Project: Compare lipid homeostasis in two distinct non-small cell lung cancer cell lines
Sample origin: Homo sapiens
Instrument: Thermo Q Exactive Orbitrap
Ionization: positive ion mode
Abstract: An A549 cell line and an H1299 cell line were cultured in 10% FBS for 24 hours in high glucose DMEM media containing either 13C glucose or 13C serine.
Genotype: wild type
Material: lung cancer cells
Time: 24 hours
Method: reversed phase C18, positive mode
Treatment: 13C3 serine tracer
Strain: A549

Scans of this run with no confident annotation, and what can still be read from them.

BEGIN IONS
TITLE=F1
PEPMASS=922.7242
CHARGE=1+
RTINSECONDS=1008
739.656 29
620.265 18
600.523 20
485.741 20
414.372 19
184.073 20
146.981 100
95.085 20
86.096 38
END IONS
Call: Tentatively the lipid PC 44:1 (C52H102NO8P, [M+Na]+). This ion alone may not settle the call.
Fragment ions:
- 86.096 C5H12N+
- 95.085 C7H11+
- 146.981 C2H5NaO4P+
- 414.372 C28H48NO+

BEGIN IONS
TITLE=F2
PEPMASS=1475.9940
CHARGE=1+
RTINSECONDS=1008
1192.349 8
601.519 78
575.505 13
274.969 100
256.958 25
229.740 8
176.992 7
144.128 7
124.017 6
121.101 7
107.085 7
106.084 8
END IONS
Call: Best ion formula, uncertain: C81H146NaO17P2+. Class: Glycerophospholipids.
Fragment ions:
- 107.085 C8H11+
- 121.101 C9H13+
- 176.992 C3H7NaO5P+
- 256.958 C3H8NaO8P2+
- 274.969 C3H10NaO9P2+

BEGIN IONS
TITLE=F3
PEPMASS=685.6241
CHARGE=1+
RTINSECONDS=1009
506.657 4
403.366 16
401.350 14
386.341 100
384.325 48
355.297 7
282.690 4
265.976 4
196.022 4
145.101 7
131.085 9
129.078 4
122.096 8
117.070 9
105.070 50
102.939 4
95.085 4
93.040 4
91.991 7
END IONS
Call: Best ion formula, uncertain: C44H81N2O3+.
Fragment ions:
- 95.085 C7H11+
- 105.070 C8H9+
- 117.070 C9H9+
- 122.096 C8H12N+
- 131.085 C10H11+
- 145.101 C11H13+
- 384.325 C26H42NO+
- 386.341 C26H44NO+
- 403.366 C26H47N2O+
Candidates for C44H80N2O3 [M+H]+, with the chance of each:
- CCCCCCCCCCCCCCCCCC(=O)NCc1cccc(CNC(=O)CCCCCCCCCCC(O)CCCCCC)c1, p=0.15
- CCCCCCCCCCCCCCCCCC(=O)NCc1ccc(CNC(=O)CCCCCCCCCCC(O)CCCCCC)cc1 (in silico), p=0.04
- something else, p=0.81

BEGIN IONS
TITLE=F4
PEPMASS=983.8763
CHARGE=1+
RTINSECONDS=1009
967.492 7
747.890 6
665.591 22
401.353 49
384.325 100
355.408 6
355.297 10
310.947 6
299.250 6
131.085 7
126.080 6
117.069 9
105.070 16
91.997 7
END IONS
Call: Low-mass fragments fit 131.085 C10H11+, 117.069 C9H9+, 105.070 C8H9+.

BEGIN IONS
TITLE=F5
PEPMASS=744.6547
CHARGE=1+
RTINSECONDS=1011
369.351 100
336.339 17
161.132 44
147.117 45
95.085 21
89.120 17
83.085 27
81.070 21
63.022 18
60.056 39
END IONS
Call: Low-mass fragments fit 161.132 C12H17+, 147.117 C11H15+, 95.085 C7H11+, 83.085 C6H11+, 81.070 C6H9+, 63.022 C5H3+.

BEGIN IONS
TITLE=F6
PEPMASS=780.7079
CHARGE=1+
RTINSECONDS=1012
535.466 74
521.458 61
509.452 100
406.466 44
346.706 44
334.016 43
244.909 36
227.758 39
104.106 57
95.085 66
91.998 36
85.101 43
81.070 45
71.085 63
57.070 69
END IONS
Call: The ion is C48H94NO6+.

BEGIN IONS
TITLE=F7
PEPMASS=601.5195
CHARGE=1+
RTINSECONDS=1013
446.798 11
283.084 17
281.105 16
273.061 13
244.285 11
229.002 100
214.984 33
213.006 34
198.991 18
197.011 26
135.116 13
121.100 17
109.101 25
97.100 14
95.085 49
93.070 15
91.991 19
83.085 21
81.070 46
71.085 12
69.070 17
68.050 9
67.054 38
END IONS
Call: The ion is C39H69O4+. A better scan would help confirm this.

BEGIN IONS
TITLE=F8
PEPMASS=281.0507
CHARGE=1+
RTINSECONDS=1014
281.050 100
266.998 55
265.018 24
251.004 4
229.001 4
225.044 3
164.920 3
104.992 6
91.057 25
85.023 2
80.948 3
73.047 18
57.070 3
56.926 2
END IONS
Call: Likely siloxane background ion.

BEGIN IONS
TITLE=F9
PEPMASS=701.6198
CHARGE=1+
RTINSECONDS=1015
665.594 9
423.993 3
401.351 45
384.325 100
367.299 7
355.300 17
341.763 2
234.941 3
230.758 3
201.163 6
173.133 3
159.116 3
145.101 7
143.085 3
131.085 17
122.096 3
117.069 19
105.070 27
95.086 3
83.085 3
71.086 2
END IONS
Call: Best ion formula, uncertain: C44H81N2O4+. Class: Fatty Acyls.
Fragment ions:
- 105.070 C8H9+
- 117.069 C9H9+
- 131.085 C10H11+
- 145.101 C11H13+
- 201.163 C15H21+
- 367.299 C26H39O+
- 384.325 C26H42NO+
- 401.351 C26H45N2O+
- 665.594 C44H77N2O2+ (loss of 2 H2O)
Candidates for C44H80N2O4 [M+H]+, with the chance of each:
- CCCCCCC(O)CCCCCCCCCCC(=O)NCc1cccc(CNC(=O)CCCCCCCCCCC(O)CCCCCC)c1, p=0.47
- something else, p=0.53

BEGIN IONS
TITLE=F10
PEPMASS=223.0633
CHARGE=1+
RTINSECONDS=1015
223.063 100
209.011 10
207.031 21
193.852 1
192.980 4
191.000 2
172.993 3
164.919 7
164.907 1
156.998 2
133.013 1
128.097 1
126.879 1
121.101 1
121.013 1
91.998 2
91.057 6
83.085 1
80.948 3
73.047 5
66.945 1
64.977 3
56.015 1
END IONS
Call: Likely siloxane background ion.

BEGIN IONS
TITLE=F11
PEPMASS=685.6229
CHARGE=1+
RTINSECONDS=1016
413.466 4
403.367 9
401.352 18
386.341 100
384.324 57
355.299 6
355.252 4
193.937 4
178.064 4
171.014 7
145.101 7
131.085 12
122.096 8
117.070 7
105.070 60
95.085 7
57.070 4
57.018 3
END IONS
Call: Best ion formula, uncertain: C44H81N2O3+.
Fragment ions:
- 95.085 C7H11+
- 105.070 C8H9+
- 117.070 C9H9+
- 122.096 C8H12N+
- 131.085 C10H11+
- 145.101 C11H13+
- 355.299 C25H39O+
- 384.324 C26H42NO+
- 386.341 C26H44NO+
- 401.352 C26H45N2O+
- 403.367 C26H47N2O+
Candidates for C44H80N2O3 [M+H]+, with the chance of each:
- CCCCCCCCCCCCCCCCCC(=O)NCc1cccc(CNC(=O)CCCCCCCCCCC(O)CCCCCC)c1, p=0.15
- CCCCCCCCCCCCCCCCCC(=O)NCc1ccc(CNC(=O)CCCCCCCCCCC(O)CCCCCC)cc1 (in silico), p=0.04
- something else, p=0.81

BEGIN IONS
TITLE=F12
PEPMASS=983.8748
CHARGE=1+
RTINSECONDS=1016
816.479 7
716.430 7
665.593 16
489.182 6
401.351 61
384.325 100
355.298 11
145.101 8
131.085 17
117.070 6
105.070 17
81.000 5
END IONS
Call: Low-mass fragments fit 145.101 C11H13+, 131.085 C10H11+, 117.070 C9H9+, 105.070 C8H9+.

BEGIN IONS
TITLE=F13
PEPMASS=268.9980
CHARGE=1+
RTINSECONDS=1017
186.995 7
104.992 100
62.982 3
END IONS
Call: Reads as salt cluster ion (C6H9O6Na4+).

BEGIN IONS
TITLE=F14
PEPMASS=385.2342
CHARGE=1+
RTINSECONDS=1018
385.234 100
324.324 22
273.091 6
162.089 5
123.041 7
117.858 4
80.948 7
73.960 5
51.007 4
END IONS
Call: Best ion formula, uncertain: C22H34NaO4+. A better scan would help confirm this.

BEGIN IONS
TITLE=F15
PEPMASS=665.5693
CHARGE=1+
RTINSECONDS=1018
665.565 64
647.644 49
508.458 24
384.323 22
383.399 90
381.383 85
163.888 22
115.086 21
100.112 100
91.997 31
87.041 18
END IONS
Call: Low-mass fragments fit 115.086 C5H11N2O+, 100.112 C6H14N+.

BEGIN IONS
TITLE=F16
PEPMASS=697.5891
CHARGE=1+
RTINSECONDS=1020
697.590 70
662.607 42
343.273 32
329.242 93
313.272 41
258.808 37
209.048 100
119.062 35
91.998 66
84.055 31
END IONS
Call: The ion is C47H78NaO2+. This ion alone may not settle the call. Some main peaks are unassigned, so the spectrum may be mixed.

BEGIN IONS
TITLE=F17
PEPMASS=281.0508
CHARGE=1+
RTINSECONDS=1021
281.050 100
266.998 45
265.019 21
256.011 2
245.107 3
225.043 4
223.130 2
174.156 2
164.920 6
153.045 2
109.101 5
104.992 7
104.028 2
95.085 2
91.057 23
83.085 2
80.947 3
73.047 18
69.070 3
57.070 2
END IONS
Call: Likely siloxane background ion.

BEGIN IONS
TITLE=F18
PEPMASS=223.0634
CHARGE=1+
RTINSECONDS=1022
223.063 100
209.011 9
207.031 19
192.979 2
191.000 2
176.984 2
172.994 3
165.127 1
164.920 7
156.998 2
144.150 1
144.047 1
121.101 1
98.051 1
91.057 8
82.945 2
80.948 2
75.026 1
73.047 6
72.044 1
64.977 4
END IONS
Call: Likely siloxane background ion.

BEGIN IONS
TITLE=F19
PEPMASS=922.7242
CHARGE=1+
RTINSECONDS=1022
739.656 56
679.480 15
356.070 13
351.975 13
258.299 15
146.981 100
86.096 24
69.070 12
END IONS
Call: Probably PC 44:1, C52H102NO8P, as [M+Na]+. This ion alone may not settle the call.
Fragment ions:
- 69.070 C5H9+
- 86.096 C5H12N+
- 146.981 C2H5NaO4P+
